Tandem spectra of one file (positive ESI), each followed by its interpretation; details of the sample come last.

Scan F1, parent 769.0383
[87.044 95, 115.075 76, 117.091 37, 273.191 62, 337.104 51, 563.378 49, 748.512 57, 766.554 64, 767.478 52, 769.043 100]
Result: Fragments with one fitting formula: 87.044 C4H7O2+. No confident formula. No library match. RT = 8.7 min

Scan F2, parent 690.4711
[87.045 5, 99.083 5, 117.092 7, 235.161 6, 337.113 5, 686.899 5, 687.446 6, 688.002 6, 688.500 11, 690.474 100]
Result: Fragments with one fitting formula: 87.045 C4H7O2+. No confident formula. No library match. RT = 8.7 min

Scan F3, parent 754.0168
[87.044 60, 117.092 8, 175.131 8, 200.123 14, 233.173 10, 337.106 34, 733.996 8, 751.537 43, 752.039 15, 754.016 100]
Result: Fragments with one fitting formula: 117.092 C6H13O2+, 87.044 C4H7O2+. No confident formula. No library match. RT = 8.7 min

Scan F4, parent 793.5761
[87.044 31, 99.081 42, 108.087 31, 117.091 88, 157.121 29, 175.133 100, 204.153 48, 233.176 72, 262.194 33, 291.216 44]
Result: Fragments with one fitting formula: 117.091 C6H13O2+, 99.081 C6H11O+, 87.044 C4H7O2+. No confident formula. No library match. RT = 8.8 min

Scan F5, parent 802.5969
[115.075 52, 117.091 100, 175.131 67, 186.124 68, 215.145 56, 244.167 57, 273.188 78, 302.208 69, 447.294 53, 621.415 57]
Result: Fragments with one fitting formula: 117.091 C6H13O2+, 115.075 C6H11O2+. No confident formula. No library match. RT = 8.8 min

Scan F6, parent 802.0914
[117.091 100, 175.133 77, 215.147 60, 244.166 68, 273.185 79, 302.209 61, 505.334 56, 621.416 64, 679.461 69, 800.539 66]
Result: Fragments with one fitting formula: 117.091 C6H13O2+. No confident formula. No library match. RT = 8.8 min

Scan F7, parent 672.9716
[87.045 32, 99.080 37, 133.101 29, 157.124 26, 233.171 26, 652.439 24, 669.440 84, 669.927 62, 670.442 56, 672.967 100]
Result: Fragments with one fitting formula: 133.101 C10H13+, 87.045 C4H7O2+. No confident formula. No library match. RT = 8.8 min

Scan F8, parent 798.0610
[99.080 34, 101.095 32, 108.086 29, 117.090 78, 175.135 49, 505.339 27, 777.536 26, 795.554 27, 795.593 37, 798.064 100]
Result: No confident formula. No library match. RT = 8.8 min

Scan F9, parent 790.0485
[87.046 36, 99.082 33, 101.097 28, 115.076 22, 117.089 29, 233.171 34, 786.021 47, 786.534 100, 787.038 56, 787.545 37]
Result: Fragments with one fitting formula: 115.076 C6H11O2+. No confident formula. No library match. RT = 8.8 min

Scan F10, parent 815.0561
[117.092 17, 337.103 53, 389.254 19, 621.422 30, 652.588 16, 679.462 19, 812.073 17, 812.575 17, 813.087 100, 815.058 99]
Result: No confident formula. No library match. RT = 8.8 min

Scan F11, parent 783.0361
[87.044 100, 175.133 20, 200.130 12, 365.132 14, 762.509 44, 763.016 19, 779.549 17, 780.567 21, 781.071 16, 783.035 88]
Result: Fragments with one fitting formula: 87.044 C4H7O2+. No confident formula. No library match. RT = 8.9 min

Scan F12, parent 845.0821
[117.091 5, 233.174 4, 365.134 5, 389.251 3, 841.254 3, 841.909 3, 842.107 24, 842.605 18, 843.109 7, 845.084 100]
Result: No confident formula. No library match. RT = 8.9 min

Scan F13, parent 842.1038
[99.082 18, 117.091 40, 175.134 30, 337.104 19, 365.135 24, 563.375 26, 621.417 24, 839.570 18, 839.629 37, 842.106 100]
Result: Fragments with one fitting formula: 117.091 C6H13O2+. No confident formula. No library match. RT = 8.9 min

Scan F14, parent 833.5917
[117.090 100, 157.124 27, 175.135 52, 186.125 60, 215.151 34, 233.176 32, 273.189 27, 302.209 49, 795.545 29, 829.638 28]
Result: No confident formula. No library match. RT = 8.9 min

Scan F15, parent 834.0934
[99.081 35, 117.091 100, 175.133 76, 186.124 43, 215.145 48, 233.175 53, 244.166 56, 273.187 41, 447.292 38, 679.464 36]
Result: Fragments with one fitting formula: 117.091 C6H13O2+, 99.081 C6H11O+. No confident formula. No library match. RT = 8.9 min

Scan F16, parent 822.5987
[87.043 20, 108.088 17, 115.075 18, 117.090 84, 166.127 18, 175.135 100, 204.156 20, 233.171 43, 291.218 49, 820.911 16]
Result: Fragments with one fitting formula: 87.043 C4H7O2+. No confident formula. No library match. RT = 8.9 min

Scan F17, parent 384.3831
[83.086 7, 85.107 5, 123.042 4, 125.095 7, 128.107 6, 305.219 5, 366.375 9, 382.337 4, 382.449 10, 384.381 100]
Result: Tentative composition C24H50NO2+. RT = 8.9 min

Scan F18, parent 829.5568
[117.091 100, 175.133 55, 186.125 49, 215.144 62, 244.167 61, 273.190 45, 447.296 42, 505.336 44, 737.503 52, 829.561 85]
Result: Fragments with one fitting formula: 117.091 C6H13O2+. No confident formula. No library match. RT = 9.0 min

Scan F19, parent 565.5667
[281.297 11, 282.279 66 C18H36NO+, 283.284 13, 299.305 11 C18H39N2O+, 309.327 12 C20H41N2+, 310.311 61 C20H40NO+, 311.315 14, 327.336 12 C20H43N2O+, 328.341 4, 565.567 100 C36H73N2O2+ precursor]
Result: [M+H]+ of C36H72N2O2; probably N-[2-(hexadecanoylamino)ethyl]octadecanamide, CCCCCCCCCCCCCCCCCC(=O)NCCNC(=O)CCCCCCCCCCCCCCC or a near isomer. Likely class: Fatty Acyls. RT = 9.0 min.
Structure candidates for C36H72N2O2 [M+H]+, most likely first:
73% N-[2-(hexadecanoylamino)ethyl]octadecanamide, CCCCCCCCCCCCCCCCCC(=O)NCCNC(=O)CCCCCCCCCCCCCCC
27% not listed

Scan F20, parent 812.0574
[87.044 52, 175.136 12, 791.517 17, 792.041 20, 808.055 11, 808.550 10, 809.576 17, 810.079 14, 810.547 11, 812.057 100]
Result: Fragments with one fitting formula: 87.044 C4H7O2+. No confident formula. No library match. RT = 9.0 min

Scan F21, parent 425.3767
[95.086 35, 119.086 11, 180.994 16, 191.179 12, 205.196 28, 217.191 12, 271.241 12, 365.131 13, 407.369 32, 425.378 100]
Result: Tentative composition C30H49O+. RT = 9.0 min

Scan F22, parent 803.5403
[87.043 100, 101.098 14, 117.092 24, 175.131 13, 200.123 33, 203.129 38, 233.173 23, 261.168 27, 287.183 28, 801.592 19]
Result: Tentative composition C48H76NaO8+. This scan alone may not settle the call. RT = 9.0 min

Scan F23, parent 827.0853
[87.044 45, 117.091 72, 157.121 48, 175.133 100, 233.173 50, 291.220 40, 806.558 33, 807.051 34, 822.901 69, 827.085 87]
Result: Fragments with one fitting formula: 117.091 C6H13O2+, 87.044 C4H7O2+. No confident formula. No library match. RT = 9.0 min

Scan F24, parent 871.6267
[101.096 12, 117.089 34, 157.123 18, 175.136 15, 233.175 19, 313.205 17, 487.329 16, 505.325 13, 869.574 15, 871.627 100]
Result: Fragments with one fitting formula: 101.096 C6H13O+. No confident formula. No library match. RT = 9.1 min

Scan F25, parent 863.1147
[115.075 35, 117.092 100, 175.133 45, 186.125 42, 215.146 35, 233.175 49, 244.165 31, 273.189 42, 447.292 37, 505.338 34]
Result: Fragments with one fitting formula: 117.092 C6H13O2+, 115.075 C6H11O2+. No confident formula. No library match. RT = 9.1 min

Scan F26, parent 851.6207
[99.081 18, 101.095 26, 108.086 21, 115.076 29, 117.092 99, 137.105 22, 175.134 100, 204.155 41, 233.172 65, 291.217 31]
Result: Fragments with one fitting formula: 115.076 C6H11O2+, 99.081 C6H11O+. No confident formula. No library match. RT = 9.1 min

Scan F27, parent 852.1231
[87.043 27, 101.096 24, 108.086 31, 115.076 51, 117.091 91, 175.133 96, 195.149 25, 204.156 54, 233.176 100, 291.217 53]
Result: Fragments with one fitting formula: 115.076 C6H11O2+, 87.043 C4H7O2+. No confident formula. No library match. RT = 9.1 min

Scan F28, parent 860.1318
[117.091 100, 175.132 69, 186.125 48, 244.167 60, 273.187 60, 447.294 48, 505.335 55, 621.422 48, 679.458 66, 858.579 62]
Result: No confident formula. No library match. RT = 9.2 min

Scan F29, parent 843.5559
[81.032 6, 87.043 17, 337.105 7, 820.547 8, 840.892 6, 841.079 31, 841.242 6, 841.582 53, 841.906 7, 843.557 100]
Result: Fragments with one fitting formula: 87.043 C4H7O2+. No confident formula. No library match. RT = 9.2 min

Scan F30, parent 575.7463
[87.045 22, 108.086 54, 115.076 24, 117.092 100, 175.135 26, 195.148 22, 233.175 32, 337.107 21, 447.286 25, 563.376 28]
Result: Fragments with one fitting formula: 115.076 C6H11O2+. No confident formula. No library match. RT = 9.2 min

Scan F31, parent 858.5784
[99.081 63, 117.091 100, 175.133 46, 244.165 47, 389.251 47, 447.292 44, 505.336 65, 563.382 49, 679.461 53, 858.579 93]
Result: Fragments with one fitting formula: 117.091 C6H13O2+, 99.081 C6H11O+. No confident formula. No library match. RT = 9.2 min

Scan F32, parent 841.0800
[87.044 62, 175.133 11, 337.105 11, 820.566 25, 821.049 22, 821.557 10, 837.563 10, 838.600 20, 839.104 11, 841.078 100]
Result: Fragments with one fitting formula: 87.044 C4H7O2+. No confident formula. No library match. RT = 9.2 min

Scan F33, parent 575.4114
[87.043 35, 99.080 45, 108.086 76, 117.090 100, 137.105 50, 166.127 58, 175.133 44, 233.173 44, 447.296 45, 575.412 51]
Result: Fragments with one fitting formula: 87.043 C4H7O2+. No confident formula. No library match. RT = 9.2 min

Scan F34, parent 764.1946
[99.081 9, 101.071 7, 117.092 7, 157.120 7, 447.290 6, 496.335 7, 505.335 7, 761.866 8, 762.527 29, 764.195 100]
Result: Fragments with one fitting formula: 117.092 C6H13O2+, 101.071 C4H9N2O+. No confident formula. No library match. RT = 9.2 min

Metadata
Sample origin: Homo sapiens
Mass spectrometer: maXis
Sample: material: feces
Dataset: Danone fermentation study
